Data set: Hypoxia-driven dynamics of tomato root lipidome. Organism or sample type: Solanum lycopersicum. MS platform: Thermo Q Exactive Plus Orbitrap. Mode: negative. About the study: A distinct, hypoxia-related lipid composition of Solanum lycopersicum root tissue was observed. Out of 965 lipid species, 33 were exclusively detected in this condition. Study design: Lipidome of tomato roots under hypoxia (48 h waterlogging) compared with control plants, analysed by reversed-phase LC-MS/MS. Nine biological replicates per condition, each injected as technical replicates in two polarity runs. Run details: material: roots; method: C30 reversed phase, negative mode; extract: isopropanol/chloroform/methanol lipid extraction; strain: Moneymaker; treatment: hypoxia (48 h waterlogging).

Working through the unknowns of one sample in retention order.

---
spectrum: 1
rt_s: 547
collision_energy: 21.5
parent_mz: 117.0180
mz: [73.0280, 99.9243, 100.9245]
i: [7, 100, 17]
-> Likely inorganic or metal-containing ion. The spectrum may be mixed.

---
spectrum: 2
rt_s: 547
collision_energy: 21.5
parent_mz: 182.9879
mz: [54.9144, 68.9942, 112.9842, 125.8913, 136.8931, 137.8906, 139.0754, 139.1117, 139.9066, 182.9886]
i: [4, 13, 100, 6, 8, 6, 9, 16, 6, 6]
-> Likely inorganic or metal-containing ion.

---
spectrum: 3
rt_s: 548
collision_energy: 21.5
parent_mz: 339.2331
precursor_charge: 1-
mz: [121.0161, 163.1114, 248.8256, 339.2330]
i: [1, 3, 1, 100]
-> Best ion formula, uncertain: C23H31O2-.

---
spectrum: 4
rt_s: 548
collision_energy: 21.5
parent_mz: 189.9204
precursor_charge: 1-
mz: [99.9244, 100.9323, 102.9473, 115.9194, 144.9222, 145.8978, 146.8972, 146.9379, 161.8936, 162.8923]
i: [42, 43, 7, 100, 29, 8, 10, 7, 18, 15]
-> Likely inorganic or metal-containing ion.

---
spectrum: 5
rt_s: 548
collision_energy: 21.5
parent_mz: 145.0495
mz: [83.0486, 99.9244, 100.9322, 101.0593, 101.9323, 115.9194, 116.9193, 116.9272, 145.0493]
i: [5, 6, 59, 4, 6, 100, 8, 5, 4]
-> Likely inorganic or metal-containing ion. The spectrum may be mixed.

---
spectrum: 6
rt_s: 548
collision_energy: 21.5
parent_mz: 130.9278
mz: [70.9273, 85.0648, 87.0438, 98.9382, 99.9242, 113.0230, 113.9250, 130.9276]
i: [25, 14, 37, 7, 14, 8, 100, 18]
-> Likely inorganic or metal-containing ion. The spectrum may be mixed.

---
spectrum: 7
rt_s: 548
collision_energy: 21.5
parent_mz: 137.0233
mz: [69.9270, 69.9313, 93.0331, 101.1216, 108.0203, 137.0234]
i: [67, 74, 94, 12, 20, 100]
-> Neutral losses: CO2 to 93.0331. The spectrum may be mixed.

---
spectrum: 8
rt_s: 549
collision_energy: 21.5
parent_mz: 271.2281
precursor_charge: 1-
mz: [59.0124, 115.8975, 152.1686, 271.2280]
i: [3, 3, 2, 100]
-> Best ion formula, uncertain: C16H31O3-.

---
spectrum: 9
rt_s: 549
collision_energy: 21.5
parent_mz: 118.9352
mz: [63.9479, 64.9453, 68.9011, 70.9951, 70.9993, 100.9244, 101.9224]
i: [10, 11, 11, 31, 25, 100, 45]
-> Likely inorganic or metal-containing ion. The spectrum may be mixed.

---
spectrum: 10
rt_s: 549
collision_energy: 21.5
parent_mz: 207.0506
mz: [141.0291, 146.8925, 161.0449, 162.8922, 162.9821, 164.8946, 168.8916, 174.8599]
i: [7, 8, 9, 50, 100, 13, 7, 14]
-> Likely inorganic or metal-containing ion. The spectrum may be mixed.

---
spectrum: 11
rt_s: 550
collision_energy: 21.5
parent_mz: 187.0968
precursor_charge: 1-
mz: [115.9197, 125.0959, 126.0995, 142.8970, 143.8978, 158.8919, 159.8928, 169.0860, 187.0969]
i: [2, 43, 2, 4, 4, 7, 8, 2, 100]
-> Likely inorganic or metal-containing ion. A better scan would help confirm this.

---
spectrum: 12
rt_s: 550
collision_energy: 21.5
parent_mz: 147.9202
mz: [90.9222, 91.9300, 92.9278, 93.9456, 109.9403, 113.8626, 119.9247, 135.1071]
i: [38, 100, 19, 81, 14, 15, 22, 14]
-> Likely inorganic or metal-containing ion.

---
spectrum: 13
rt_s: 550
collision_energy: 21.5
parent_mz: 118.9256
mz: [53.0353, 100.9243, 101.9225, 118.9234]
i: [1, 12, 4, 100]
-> Likely inorganic or metal-containing ion. A better scan would help confirm this. The spectrum may be mixed.

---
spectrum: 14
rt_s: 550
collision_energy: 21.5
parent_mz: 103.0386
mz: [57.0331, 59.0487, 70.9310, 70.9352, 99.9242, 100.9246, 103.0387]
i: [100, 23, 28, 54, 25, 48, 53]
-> Neutral losses: CH2O2 to 57.0331. The spectrum may be mixed.

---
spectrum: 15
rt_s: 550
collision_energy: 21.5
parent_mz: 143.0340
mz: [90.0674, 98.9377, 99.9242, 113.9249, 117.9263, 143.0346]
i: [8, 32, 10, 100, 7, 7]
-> Likely inorganic or metal-containing ion. The spectrum may be mixed.

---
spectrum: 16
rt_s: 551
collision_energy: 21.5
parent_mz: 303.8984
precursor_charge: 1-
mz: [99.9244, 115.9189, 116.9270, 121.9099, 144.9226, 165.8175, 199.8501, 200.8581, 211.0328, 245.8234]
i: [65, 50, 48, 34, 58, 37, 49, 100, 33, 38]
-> Likely inorganic or metal-containing ion.

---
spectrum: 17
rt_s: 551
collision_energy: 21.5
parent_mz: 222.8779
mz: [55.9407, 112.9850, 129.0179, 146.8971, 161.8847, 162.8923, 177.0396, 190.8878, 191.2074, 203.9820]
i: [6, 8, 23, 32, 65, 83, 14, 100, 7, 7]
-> Likely inorganic or metal-containing ion.

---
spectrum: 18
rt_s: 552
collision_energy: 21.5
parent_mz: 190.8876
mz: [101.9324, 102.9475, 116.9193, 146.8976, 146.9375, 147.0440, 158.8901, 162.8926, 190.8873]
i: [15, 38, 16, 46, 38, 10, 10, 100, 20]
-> Likely inorganic or metal-containing ion. The spectrum may be mixed.

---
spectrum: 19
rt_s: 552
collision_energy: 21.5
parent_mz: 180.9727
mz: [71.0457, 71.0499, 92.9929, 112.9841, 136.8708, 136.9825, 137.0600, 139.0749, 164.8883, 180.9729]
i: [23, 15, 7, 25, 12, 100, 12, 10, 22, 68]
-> Likely inorganic or metal-containing ion.

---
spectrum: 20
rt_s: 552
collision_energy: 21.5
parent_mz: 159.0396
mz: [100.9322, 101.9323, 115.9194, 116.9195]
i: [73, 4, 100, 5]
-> Likely inorganic or metal-containing ion. The spectrum may be mixed.

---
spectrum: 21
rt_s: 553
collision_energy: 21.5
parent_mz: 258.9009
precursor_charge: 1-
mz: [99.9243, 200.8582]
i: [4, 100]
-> Likely inorganic or metal-containing ion. A better scan would help confirm this.

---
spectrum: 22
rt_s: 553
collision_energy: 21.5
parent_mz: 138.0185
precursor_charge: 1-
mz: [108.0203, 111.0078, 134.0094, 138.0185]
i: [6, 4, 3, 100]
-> Likely inorganic or metal-containing ion. A better scan would help confirm this.

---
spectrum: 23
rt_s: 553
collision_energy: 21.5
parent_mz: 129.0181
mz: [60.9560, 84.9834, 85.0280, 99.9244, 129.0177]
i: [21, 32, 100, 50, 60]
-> Likely inorganic or metal-containing ion. The spectrum may be mixed.

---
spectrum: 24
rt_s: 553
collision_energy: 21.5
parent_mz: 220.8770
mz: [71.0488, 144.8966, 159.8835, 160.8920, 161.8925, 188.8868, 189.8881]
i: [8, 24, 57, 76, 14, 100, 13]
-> Likely inorganic or metal-containing ion.

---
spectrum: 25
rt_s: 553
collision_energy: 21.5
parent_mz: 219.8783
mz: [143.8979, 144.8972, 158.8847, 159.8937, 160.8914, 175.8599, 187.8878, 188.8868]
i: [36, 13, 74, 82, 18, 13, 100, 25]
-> Likely inorganic or metal-containing ion.

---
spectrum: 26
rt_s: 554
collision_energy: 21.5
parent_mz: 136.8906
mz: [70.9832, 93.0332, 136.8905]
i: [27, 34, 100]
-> Likely inorganic or metal-containing ion. A better scan would help confirm this. The spectrum may be mixed.

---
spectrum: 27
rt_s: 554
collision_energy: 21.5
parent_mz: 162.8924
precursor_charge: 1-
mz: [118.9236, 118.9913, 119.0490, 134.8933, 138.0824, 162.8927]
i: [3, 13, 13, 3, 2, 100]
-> Likely inorganic or metal-containing ion. A better scan would help confirm this. The spectrum may be mixed.

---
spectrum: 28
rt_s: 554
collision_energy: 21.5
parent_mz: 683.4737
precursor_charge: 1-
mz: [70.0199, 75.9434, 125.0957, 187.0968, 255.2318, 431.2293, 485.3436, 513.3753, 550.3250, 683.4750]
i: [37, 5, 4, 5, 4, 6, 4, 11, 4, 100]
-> Best ion formula, uncertain: C38H67O10-. A better scan would help confirm this.

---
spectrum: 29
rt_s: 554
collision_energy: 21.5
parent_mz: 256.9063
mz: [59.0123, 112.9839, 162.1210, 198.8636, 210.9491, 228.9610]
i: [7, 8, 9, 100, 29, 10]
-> Likely inorganic or metal-containing ion. A better scan would help confirm this.

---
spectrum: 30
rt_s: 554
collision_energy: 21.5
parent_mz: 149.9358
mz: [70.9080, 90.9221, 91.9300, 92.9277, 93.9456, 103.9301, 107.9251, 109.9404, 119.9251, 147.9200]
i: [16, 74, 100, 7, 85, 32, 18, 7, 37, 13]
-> Likely inorganic or metal-containing ion.
